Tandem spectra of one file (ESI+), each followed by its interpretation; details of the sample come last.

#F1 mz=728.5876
over 25%: [728.586 [C38H82NO11+ (precursor)]]
up to 25%: [391.283 [C24H39O4+]; 133.086; 711.554; 177.112; 178.118; 556.523; 341.235 [C22H31NO2+•]; 341.341 [C22H45O2+]; 712.560; 459.280 [C20H43O11+]; 240.124; 197.229; 388.247]
Annotation?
Ion formula probably C38H82NO11+. Confidence 0.71. RT = 9.5 min

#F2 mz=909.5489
over 25%: [909.548 [C55H74N4NaO6+ (precursor)]; 537.224; 631.253; 555.238; 632.254; 581.218 [C36H32NNaO5+•]]
up to 25%: [588.266 [C34H37N4NaO4+•]; 538.227; 587.263; 614.241; 613.246; 556.237 [C36H32N2O4+•]; 582.221; 557.220 [C36H31NO5+•]]
Which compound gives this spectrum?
Ion formula probably C55H74N4NaO6+. This ion alone may not settle the call. Confidence 0.65. RT = 11.9 min

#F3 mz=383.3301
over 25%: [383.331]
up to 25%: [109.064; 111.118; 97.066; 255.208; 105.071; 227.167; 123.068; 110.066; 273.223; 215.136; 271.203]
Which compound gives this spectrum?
Ion formula probably C27H43O+. RT = 10.4 min

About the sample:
Organism: Alcyonacea (coral)
MS platform: maXis 4G
Preparation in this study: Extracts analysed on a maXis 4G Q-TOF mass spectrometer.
Method: maXis 4G, LC-MS/MS
Material: coral extract
Title: SIO coral
Repository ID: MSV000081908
